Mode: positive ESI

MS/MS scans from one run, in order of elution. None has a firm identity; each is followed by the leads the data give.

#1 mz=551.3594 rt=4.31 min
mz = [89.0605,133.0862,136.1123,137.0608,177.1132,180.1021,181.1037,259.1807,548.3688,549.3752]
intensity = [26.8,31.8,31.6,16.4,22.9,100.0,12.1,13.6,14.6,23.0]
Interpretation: Low-mass fragments fit 136.1123 C9H14N+, 89.0605 C4H9O2+. Often a marker: 89.0605 (polyethylene glycol unit); isomers are possible.

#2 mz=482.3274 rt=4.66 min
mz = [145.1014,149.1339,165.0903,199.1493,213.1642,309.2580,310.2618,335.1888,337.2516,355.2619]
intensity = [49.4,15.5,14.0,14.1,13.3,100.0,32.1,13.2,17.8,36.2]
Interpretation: Peaks explained: 355.2619 C24H35O2+, 337.2516 C24H33O+, 309.2580 C23H33+, 145.1014 C11H13+. Likely formula C30H43NO4 ([M+H]+, ion C30H44NO4+).
Possible structures for C30H43NO4 [M+H]+ (probability): CC(CCC(=O)Nc1ccccc1O)C1CCC2C3CCC4CC(O)CCC4(C)C3CC(=O)C12C (in silico) 7%; CC(CCC(=O)Nc1ccc(O)cc1)C1CCC2C3CCC4CC(O)CCC4(C)C3CC(=O)C12C (in silico) 6%; something else 87%

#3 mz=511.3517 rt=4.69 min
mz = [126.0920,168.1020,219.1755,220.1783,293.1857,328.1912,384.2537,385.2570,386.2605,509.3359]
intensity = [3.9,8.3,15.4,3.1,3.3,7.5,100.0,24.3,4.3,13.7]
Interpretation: Ranked ion formulas (unconfirmed): C24H52N2O7P+, score 0.14.

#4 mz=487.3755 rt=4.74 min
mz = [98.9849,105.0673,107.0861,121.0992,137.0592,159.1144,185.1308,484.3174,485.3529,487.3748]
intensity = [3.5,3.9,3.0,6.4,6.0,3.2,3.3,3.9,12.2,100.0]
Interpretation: Low-mass fragments fit 107.0861 C8H11+.

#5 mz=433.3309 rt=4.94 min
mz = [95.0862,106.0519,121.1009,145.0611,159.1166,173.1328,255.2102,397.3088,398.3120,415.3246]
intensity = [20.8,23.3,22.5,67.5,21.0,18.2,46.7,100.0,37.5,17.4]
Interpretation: Precursor loses 2 H2O to 397.3088. Peaks explained: 397.3088 C27H41O2+, 255.2102 C19H27+, 173.1328 C13H17+, 159.1166 C12H15+, 121.1009 C9H13+, 95.0862 C7H11+. [M+H-H2O]+ of C27H46O5; probably trihydroxycholestanoic acid, CC(CCCC(C)C1CCC2C3C(O)CC4CC(O)CCC4(C)C3CC(O)C12C)C(=O)O or a near isomer.
Possible structures (probability): trihydroxycholestanoic acid, CC(CCCC(C)C1CCC2C3C(O)CC4CC(O)CCC4(C)C3CC(O)C12C)C(=O)O as [M+H-H2O]+ 13%; 3beta,7alpha-Dihydroxy-5-cholestenoate, CC(CCCC(C)C1CCC2C3C(O)C=C4CC(O)CCC4(C)C3CCC12C)C(=O)O as [M+H]+ 4%; 3beta,4beta-dihydroxycholest-5-en-26-oate, CC(CCCC(C)C1CCC2C3CC=C4C(O)C(O)CCC4(C)C3CCC12C)C(=O)O as [M+H]+ 4%; something else 79%

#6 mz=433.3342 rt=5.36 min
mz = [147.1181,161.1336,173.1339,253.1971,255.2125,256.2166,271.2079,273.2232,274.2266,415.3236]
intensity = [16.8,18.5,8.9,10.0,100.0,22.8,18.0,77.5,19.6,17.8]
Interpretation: Precursor loses H2O to 415.3236. [M+H]+ of C27H44O4; a weak lead is Barbourgenin, CC1C2C(CC3C4CCC5CC(O)CCC5(C)C4CCC32C)OC12CCC(CO)CO2 or something close to it.

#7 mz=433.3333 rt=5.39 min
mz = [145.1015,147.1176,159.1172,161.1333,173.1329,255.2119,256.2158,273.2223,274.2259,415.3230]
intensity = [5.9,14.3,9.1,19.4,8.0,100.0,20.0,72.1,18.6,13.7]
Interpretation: Precursor loses H2O to 415.3230. [M+H]+ of C27H44O4; a weak lead is Barbourgenin, CC1C2C(CC3C4CCC5CC(O)CCC5(C)C4CCC32C)OC12CCC(CO)CO2 or something close to it.

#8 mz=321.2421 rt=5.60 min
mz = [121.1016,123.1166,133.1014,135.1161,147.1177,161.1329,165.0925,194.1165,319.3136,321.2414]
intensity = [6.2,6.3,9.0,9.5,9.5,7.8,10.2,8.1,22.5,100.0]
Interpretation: Ion formula C18H34NaO3+; adduct and structure open. Another ion of the same compound would help confirm this.

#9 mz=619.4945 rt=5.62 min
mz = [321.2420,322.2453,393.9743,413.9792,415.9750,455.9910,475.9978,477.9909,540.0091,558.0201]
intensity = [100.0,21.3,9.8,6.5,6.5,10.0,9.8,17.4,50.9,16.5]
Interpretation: Ion formula C36H68NaO6+; adduct and structure open.

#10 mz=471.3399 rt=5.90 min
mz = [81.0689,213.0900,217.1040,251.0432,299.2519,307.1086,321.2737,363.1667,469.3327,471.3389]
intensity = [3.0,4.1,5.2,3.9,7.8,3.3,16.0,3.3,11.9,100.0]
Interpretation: Unassigned.

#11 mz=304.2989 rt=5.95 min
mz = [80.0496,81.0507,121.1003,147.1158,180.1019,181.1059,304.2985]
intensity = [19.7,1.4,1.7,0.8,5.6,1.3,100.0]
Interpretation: [M]+ of C21H38N; probably Cetylpyridinium, CCCCCCCCCCCCCCCC[n+]1ccccc1 or a near isomer.
Possible structures for C21H38N [M]+ (probability): Cetylpyridinium, CCCCCCCCCCCCCCCC[n+]1ccccc1 87%; something else 13%

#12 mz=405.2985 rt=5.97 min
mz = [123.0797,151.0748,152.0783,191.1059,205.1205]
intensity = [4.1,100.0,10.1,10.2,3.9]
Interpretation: [M+H]+ of C25H40O4; probably 11'-Carboxy-gamma-chromanol, Cc1c(O)cc2c(c1C)OC(C)(CCCC(C)CCCC(C)CCC(=O)O)CC2 or a near isomer. Likely class: Prenol lipids.
Possible structures for C25H40O4 [M+H]+ (probability): 11'-Carboxy-gamma-chromanol, Cc1c(O)cc2c(c1C)OC(C)(CCCC(C)CCCC(C)CCC(=O)O)CC2 71%; something else 29%

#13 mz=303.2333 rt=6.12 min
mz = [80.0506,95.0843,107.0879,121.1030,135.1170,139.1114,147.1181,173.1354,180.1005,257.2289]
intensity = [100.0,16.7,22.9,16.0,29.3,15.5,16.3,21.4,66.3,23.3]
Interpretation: Precursor loses CH2O2 to 257.2289. Fragment formulas: 147.1181 C11H15+, 139.1114 C9H15O+, 135.1170 C10H15+, 95.0843 C7H11+. Likely formula C20H30O2 ([M+H]+, ion C20H31O2+). Much of the strong signal is not assigned to this ion.

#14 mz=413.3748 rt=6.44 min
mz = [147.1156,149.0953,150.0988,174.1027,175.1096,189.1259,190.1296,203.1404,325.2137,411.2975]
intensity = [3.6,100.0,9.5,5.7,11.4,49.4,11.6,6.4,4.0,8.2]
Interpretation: Tentative composition C29H49O+. This scan alone may not settle the call.

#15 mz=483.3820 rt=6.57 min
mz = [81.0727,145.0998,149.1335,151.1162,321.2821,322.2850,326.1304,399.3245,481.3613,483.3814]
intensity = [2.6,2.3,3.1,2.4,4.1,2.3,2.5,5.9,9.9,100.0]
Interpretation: Tentative composition C30H52NaO3+. This scan alone may not settle the call.

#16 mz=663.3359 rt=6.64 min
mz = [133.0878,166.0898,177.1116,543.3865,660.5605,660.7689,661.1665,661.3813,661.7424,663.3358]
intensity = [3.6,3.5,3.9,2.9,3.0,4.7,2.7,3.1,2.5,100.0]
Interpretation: No annotation.

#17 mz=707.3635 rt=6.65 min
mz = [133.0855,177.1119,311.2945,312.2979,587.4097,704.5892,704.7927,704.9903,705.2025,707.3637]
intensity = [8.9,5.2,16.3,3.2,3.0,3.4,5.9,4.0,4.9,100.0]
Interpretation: Unassigned.

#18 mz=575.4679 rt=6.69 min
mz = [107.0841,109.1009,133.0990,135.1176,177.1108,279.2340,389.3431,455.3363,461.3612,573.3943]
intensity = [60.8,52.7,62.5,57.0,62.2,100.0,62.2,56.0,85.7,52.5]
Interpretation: Tentative composition C36H63O5+.

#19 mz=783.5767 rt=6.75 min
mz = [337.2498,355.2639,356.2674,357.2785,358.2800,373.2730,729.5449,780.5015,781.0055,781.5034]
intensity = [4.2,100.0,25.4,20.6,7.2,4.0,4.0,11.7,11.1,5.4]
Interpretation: Fragments: 729.5449 C48H73O5+, 373.2730 C24H37O3+, 357.2785 C24H37O2+, 355.2639 C24H35O2+, 337.2498 C24H33O+. [M+H]+ of C48H78O8; a weak lead is CC(CCC(=O)O)C1CCC2C3C(O)CC4CC(OC(=O)CCC(C)C5CCC6C7C(O)CC8CC(O)CCC8(C)C7CC(O)C56C)CCC4(C)C3CCC12C or something close to it.
Possible structures for C48H78O8 [M+H]+ (probability): CC(CCC(=O)O)C1CCC2C3C(O)CC4CC(OC(=O)CCC(C)C5CCC6C7C(O)CC8CC(O)CCC8(C)C7CC(O)C56C)CCC4(C)C3CCC12C 36%; CC(CCC(=O)OC1CCC2(C)C(C1)CC(O)C1C2CC(O)C2(C)C(C(C)CCC(=O)O)CCC12)C1CCC2C3CCC4CC(O)CCC4(C)C3CC(O)C12C 12%; CC(CCC(=O)OC1CCC2(C)C(C1)CC(O)C1C2CC(O)C2(C)C(C(C)CCC(=O)O)CCC12)C1CCC2C3C(O)CC4CC(O)CCC4(C)C3CCC12C 7%; something else 45%

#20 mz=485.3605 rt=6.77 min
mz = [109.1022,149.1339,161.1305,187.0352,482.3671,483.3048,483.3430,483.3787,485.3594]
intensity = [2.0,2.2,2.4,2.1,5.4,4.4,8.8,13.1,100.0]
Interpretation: Tentative composition C29H50NaO4+. Another ion of the same compound would help confirm this.

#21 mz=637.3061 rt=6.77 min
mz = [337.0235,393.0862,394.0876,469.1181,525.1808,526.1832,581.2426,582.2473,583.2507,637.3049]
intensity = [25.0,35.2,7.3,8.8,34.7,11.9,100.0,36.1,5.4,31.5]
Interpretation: Precursor loses C4H8 to 581.2426. Fragment formulas: 581.2426 C29H43O8P2+, 393.0862 C15H23O8P2+. Tentative composition C33H51O8P2+.
Possible structures for C33H50O8P2 [M+H]+ (probability): CC(C)(C)c1ccc(OP2(=O)OCC3(CO2)COP(=O)(Oc2ccc(C(C)(C)C)cc2C(C)(C)C)OC3)c(C(C)(C)C)c1 47%; something else 53%

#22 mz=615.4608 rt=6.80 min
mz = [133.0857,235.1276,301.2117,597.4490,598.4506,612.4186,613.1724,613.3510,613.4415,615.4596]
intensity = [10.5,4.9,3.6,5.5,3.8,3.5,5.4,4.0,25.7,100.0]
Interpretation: Precursor loses H2O to 597.4490. Tentative composition C36H64NaO6+. This scan alone may not settle the call.

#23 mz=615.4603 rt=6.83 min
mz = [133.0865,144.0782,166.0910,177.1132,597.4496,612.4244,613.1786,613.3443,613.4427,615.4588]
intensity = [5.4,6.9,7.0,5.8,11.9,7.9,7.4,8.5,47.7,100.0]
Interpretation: Precursor loses H2O to 597.4496. Tentative composition C36H64NaO6+. This scan alone may not settle the call.

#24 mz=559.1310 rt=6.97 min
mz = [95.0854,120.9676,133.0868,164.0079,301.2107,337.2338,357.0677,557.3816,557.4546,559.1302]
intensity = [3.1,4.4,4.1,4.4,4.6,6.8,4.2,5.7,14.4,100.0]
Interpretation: Low-mass fragments fit 95.0854 C7H11+.

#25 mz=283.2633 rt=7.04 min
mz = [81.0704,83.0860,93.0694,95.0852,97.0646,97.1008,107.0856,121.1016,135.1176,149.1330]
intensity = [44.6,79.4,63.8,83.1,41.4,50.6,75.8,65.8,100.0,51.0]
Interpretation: Likely formula C18H34O2 ([M+H]+, ion C18H35O2+).

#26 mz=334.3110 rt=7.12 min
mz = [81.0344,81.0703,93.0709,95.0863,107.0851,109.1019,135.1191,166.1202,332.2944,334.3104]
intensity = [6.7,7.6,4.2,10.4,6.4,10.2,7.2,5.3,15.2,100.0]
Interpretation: Peaks explained: 109.1019 C8H13+, 95.0863 C7H11+, 81.0703 C6H9+. Ion formula C22H40NO+; adduct and structure open.

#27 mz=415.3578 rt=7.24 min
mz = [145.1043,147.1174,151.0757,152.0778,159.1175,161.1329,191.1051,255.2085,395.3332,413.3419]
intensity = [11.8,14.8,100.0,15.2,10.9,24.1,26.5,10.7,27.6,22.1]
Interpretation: Main product ions: 191.1051 C12H15O2+, 161.1329 C12H17+, 159.1175 C12H15+, 151.0757 C9H11O2+, 147.1174 C11H15+. Tentative composition C28H47O2+.
Possible structures for C28H46O2 [M+H]+ (probability): CC(C)=CCCC(C)CCCC(C)CCCC1(C)CCc2cc(O)c(C)c(C)c2O1 10%; CC(C)=CCCC(C)CCCC(C)CCCC1(C)CCc2c(C)c(O)cc(C)c2O1 6%; CC(=CCCC(C)CCCC1(C)CCc2cc(O)c(C)c(C)c2O1)CCCC(C)C 4%; CC(=CCCC1(C)CCc2cc(O)c(C)c(C)c2O1)CCCC(C)CCCC(C)C 4%; CC(=CCCC(C)CCCC1(C)CCc2c(C)c(O)cc(C)c2O1)CCCC(C)C 4%; something else 72%

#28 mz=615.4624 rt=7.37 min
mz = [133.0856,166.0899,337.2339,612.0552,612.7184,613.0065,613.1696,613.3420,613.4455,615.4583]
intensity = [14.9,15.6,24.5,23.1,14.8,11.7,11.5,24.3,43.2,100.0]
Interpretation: Tentative composition C36H64NaO6+. This scan alone may not settle the call.

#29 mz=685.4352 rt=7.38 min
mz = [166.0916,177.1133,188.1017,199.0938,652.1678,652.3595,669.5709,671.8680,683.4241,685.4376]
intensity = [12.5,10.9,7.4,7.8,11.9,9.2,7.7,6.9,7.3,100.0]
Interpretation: Tentative composition C42H63NaO4P+. Another ion of the same compound would help confirm this.

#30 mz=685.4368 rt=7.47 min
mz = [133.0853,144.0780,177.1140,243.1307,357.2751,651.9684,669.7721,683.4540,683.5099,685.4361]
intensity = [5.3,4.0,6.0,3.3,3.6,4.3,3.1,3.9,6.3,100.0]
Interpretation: Ion formula C42H63NaO4P+; adduct and structure open. Another ion of the same compound would help confirm this.

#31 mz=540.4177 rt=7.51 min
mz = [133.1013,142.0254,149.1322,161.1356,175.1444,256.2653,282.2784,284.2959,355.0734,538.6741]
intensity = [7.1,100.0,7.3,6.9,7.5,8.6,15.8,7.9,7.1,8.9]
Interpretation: Fragments: 282.2784 C18H36NO+, 256.2653 C16H34NO+, 142.0254 C2H9NO4P+. Tentative composition C31H59NO4P+.
Possible structures for C31H58NO4P [M+H]+ (probability): CCC(CCC(C)C1CCC2C3CCC4CC(OP(=O)(O)OCCN)CCC4(C)C3CCC12C)C(C)C 13%; something else 87%

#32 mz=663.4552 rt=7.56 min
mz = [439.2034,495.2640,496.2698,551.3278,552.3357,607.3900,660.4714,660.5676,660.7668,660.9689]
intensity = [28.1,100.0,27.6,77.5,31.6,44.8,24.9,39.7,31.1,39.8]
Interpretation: Precursor loses C4H8 to 607.3900. Fragments: 551.3278 C34H48O4P+, 495.2640 C30H40O4P+. [M+H]+ of C42H63O4P; a weak lead is Tris(2,4-di-tert-butylphenyl)phosphate, CC(C)(C)c1ccc(OP(=O)(Oc2ccc(C(C)(C)C)cc2C(C)(C)C)Oc2ccc(C(C)(C)C)cc2C(C)(C)C)c(C(C)(C)C)c1 or something close to it.

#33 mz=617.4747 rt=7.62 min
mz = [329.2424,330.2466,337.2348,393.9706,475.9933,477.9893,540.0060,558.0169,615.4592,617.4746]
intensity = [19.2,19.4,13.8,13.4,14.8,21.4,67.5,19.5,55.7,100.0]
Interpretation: Tentative composition C36H66NaO6+. This scan alone may not settle the call.

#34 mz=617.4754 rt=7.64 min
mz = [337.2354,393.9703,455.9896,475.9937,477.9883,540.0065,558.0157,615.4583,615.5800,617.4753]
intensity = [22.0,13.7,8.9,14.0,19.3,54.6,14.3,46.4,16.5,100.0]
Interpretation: Tentative composition C36H66NaO6+. This scan alone may not settle the call.
